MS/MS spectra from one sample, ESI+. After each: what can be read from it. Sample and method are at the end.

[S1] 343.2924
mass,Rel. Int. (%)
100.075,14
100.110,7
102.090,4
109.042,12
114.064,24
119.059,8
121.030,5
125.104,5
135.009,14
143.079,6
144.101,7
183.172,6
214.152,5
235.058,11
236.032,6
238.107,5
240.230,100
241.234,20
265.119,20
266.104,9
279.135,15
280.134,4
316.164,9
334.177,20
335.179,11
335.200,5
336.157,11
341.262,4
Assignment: Ion formula probably C19H39N2O3+. Much of the strong signal is not assigned to this ion. Eluted at 3.6 min. CE 25.

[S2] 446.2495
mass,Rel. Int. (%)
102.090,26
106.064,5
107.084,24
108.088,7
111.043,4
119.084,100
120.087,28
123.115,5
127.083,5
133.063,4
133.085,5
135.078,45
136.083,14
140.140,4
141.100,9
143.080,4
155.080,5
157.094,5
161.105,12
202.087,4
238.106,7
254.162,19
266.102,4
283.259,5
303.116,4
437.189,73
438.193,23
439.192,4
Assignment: Fragments with one fitting formula: 161.105 C10H13N2+, 123.115 C9H15+, 119.084 C9H11+, 107.084 C8H11+. Eluted at 1.2 min. CE 33.

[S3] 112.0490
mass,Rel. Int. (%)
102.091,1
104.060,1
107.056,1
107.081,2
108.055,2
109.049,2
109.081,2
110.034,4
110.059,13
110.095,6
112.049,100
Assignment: No annotation. Eluted at 4.2 min. CE 6.5.

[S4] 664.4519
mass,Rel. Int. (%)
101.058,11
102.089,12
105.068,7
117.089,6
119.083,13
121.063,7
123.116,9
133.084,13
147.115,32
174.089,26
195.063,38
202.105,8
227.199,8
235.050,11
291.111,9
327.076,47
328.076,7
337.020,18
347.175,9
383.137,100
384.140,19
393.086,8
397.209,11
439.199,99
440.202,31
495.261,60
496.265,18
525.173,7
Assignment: Tentatively Tris(2,4-di-tert-butylphenyl)phosphate, CC(C)(C)c1ccc(OP(=O)(Oc2ccc(C(C)(C)C)cc2C(C)(C)C)Oc2ccc(C(C)(C)C)cc2C(C)(C)C)c(C(C)(C)C)c1 or a related isomer (C42H63O4P, [M+H]+). What was isolated is the M+1 isotope of that ion. (p = 0.67). Eluted at 1.0 min. CE 51.

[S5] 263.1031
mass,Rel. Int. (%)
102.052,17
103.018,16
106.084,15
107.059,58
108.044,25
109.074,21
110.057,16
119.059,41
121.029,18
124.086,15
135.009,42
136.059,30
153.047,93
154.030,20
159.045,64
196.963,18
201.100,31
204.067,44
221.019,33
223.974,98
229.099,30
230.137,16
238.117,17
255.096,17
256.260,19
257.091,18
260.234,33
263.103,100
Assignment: Fragments with one fitting formula: 119.059 C7H7N2+, 109.074 C6H9N2+, 108.044 C6H6NO+, 107.059 C6H7N2+. Eluted at 0.9 min. CE 19.

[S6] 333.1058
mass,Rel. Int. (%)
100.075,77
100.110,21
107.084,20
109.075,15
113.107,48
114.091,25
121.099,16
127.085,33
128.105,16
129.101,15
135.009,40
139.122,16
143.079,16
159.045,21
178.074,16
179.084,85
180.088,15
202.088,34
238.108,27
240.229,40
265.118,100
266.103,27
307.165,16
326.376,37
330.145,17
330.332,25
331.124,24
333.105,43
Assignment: Fragments with one fitting formula: 143.079 C6H11N2O2+, 139.122 C8H15N2+, 121.099 C9H13+, 114.091 C6H12NO+, 113.107 C6H13N2+, 109.075 C6H9N2+, 107.084 C8H11+. Eluted at 0.3 min. CE 24.

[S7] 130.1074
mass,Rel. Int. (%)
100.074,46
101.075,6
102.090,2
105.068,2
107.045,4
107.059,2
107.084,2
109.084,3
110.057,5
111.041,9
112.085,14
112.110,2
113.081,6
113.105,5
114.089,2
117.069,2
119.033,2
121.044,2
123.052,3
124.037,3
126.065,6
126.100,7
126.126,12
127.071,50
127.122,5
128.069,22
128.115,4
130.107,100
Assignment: Neutral losses: NH3 to 113.081. Fragments with one fitting formula: 113.081 C4H9N4+. Eluted at 3.5 min. CE 8.

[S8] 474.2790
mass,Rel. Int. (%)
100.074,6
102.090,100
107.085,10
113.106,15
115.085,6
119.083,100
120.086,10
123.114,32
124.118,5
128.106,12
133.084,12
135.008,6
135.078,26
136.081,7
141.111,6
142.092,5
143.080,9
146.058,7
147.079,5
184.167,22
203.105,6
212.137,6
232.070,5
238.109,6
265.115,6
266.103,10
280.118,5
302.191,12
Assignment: Fragments with one fitting formula: 143.080 C6H11N2O2+, 113.106 C6H13N2+, 107.085 C8H11+. Eluted at 1.2 min. CE 35.

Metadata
Organism or sample type: Homo sapiens
Acquired on: Agilent 6550 QTOF
Sample metadata: clinical group: unexplained infertility; method: HILIC positive mode; material: follicular fluid; sample source: Follicular fluid; fertility status: UI
Project: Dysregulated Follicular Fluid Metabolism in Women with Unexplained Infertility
